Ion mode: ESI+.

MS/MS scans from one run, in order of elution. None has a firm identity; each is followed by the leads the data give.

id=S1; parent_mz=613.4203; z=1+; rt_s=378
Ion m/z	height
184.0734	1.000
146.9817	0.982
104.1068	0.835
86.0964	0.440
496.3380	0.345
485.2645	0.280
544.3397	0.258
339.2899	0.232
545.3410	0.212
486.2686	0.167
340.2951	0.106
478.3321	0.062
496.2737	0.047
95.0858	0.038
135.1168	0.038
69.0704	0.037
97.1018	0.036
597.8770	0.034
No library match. Formula: undetermined. Low-mass fragments fit 104.1068 C5H14NO+, 86.0964 C5H12N+. Possible markers: 104.1068 (choline).

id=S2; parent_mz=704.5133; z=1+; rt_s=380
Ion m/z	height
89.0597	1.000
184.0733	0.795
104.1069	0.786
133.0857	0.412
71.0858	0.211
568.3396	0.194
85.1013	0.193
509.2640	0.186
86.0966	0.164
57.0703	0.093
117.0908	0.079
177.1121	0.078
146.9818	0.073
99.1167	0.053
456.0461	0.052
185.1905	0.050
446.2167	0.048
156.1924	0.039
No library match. Formula: undetermined. Low-mass fragments fit 133.0857 C6H13O3+, 117.0908 C6H13O2+, 104.1069 C5H14NO+, 99.1167 C7H15+, 89.0597 C4H9O2+, 86.0966 C5H12N+, 85.1013 C6H13+, 71.0858 C5H11+, 57.0703 C4H9+. Possible markers: 133.0857 (polyethylene glycol unit), 104.1069 (choline), 89.0597 (polyethylene glycol unit).

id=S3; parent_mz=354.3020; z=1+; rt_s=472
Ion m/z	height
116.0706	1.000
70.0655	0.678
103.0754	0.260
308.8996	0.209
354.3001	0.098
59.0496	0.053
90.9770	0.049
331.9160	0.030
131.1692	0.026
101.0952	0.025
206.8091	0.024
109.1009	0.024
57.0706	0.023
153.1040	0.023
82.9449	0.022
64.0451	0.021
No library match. Formula: undetermined. Low-mass fragments fit 116.0706 C5H10NO2+, 103.0754 C5H11O2+, 70.0655 C4H8N+, 59.0496 C3H7O+. Possible markers: 70.0655 (proline immonium).

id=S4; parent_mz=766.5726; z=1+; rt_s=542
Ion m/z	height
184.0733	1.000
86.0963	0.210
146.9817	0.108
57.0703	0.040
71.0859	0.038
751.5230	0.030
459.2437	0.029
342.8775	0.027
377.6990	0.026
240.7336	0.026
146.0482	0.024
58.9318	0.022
Best ion formula, uncertain: C44H81NO7P+. Confidence 0.79.
Fragment ions: 184.0733: C5H15NO4P+; 86.0963: C5H12N+; 57.0703: C4H9+
